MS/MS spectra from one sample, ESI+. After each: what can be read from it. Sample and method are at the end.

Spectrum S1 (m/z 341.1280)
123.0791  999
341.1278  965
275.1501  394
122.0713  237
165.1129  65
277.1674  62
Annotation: Fragments with one fitting formula: 122.0713 C6H8N3+. Ranked ion formulas (unconfirmed): C14H21N4O4S+ (score 0.14, explains 72%). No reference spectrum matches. Observed at 3.3 min.

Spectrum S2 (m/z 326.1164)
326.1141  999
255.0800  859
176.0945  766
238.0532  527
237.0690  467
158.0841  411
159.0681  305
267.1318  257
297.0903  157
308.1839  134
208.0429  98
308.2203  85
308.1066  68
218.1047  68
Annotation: Ranked ion formulas (unconfirmed): C14H20N3O4S+ (score 0.90, explains 86%). The first would be C14H19N3O4S as [M+H]+. If C14H20N3O4S+: peaks explained: 308.1066 C14H18N3O3S+, 297.0903 C13H17N2O4S+, 255.0800 C11H15N2O3S+, 238.0532 C11H12NO3S+, 237.0690 C11H13N2O2S+, 208.0429 C10H10NO2S+. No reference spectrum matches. Observed at 3.1 min.

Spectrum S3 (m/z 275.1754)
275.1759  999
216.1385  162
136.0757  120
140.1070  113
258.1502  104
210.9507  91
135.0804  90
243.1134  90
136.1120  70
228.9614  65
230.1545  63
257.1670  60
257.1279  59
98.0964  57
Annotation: Precursor loses NH3 to 258.1502, CH3NO to 230.1545. Ranked ion formulas (unconfirmed): C16H23N2O2+ (score 0.83, explains 64%). The first would be C16H22N2O2 as [M+H]+. If C16H23N2O2+: fragments: 230.1545 C15H20NO+, 216.1385 C14H18NO+, 140.1070 C8H14NO+, 136.1120 C9H14N+, 136.0757 C8H10NO+, 135.0804 C9H11O+, 98.0964 C6H12N+. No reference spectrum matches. Observed at 3.5 min.

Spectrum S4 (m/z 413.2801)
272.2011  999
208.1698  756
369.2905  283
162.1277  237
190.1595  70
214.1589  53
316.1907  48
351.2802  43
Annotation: Likely formula C25H36N2O3 ([M+H]+, ion C25H37N2O3+). Confidence 0.78. Observed at 3.5 min.
Assigned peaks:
- 369.2905 = C24H37N2O+ (CO2 lost)
- 351.2802 = C24H35N2+ (CH2O3 lost)
- 316.1907 = C19H26NO3+ (C6H11N lost)
- 272.2011 = C18H26NO+
- 214.1589 = C15H20N+
- 208.1698 = C13H22NO+
- 190.1595 = C13H20N+
- 162.1277 = C11H16N+

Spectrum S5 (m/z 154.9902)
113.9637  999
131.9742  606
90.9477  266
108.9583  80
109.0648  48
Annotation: Likely iron adduct ion: FeC4H7N2O+. Confidence 0.92. Observed at 3.0 min.

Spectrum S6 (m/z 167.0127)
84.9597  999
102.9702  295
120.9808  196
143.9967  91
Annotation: Likely inorganic or metal-containing ion. Confidence 0.80. Observed at 3.3 min.

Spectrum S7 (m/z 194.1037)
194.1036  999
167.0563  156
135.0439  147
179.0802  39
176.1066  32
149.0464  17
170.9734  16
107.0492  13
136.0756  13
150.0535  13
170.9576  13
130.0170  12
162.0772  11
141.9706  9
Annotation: Likely siloxane background ion. Confidence 0.95. Observed at 3.5 min.

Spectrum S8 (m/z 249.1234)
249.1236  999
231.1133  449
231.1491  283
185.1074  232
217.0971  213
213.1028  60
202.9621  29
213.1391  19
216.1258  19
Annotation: Likely formula C13H16N2O3 ([M+H]+, ion C13H17N2O3+). Confidence 0.75. Observed at 3.2 min.
Assigned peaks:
- 249.1236 = precursor
- 231.1133 = C13H15N2O2+ (H2O lost)
- 217.0971 = C12H13N2O2+ (CH4O lost)
- 213.1028 = C13H13N2O+ (2 H2O lost)
- 185.1074 = C12H13N2+ (CH2O2 + H2O lost)

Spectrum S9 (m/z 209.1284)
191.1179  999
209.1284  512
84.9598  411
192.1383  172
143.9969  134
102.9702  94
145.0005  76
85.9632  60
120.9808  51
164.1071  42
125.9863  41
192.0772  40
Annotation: Best ion formula, uncertain: C11H17N2O2+. Confidence 0.84. Observed at 3.0 min.
Assigned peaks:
- 209.1284 = precursor
- 191.1179 = C11H15N2O+ (H2O lost)
- 164.1071 = C10H14NO+ (CH3NO lost)

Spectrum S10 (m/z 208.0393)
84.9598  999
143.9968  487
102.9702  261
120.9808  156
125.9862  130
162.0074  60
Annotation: Likely calcium adduct ion: CaC7H10N3O2+. Confidence 0.80. Observed at 3.0 min.

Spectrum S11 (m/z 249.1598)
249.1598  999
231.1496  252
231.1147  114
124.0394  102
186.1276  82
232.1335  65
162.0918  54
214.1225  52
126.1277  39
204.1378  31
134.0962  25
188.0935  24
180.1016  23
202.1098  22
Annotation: Likely formula C14H20N2O2 ([M+H]+, ion C14H21N2O2+). Confidence 0.82. Observed at 3.0 min.
Assigned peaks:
- 249.1598 = precursor
- 232.1335 = C14H18NO2+ (NH3 lost)
- 231.1496 = C14H19N2O+ (H2O lost)
- 214.1225 = C14H16NO+ (H2O + NH3 lost)
- 204.1378 = C13H18NO+ (CH3NO lost)
- 186.1276 = C13H16N+ (CH5NO2 lost)
- 180.1016 = C10H14NO2+ (C4H7N lost)
- 162.0918 = C10H12NO+ (C4H9NO lost)
- 134.0962 = C9H12N+
- 126.1277 = C8H16N+
- 124.0394 = C6H6NO2+

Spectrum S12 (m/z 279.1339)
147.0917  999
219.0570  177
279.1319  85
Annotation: [M+H]+ of C14H18N2O4, probably alpha-ribazole, Cc1cc2ncn(C3OC(CO)C(O)C3O)c2cc1C. Confidence 0.79. Observed at 3.3 min.
Assigned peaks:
- 279.1319 = precursor
- 147.0917 = C9H11N2+ (piece *n1cnc2cc(C)c(C)cc21)
Ranked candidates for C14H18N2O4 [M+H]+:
- alpha-ribazole, Cc1cc2ncn(C3OC(CO)C(O)C3O)c2cc1C, p=0.79
- something else, p=0.21

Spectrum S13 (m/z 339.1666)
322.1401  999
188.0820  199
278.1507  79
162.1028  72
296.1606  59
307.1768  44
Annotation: Likely formula C15H22N4O5 ([M+H]+, ion C15H23N4O5+). Confidence 0.71. Observed at 3.5 min.
Assigned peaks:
- 322.1401 = C15H20N3O5+ (NH3 lost)
- 296.1606 = C14H22N3O4+ (HNCO lost)
- 278.1507 = C14H20N3O3+ (CH3NO2 lost)
- 188.0820 = C10H10N3O+
- 162.1028 = C9H12N3+
Ranked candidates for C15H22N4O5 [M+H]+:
- Cc1cc2nc(NC(N)=O)n(CC(O)C(O)C(O)CO)c2cc1C (in silico), p=0.14
- something else, p=0.86

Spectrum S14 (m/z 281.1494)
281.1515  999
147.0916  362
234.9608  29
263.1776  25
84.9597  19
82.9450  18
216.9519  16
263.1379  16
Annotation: Fragments with one fitting formula: 147.0916 C9H11N2+. Ranked ion formulas (unconfirmed): C14H21N2O4+ (score 0.84, explains 55%). The first would be C14H20N2O4 as [M+H]+. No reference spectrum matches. Observed at 2.9 min.

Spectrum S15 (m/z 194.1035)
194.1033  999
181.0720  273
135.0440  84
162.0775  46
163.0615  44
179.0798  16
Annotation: Best ion formula, uncertain: C8H12N5O+. The call may need more than this one scan. Observed at 2.7 min.

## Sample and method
Source given for the study: environmental samples
Instrument: Q Exactive
Preparation in this study: Seawater acidified, solid phase extraction on PPL cartridges, eluted with 100% methanol; reverse phase C18 LC-MS on Q Exactive, positive electrospray.
Method: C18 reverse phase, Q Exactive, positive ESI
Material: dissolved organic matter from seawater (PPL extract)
Setting: oxycline
Extract: solid phase extraction (PPL), methanol
Data set: Lab ETNP 2017 and 2018
Repository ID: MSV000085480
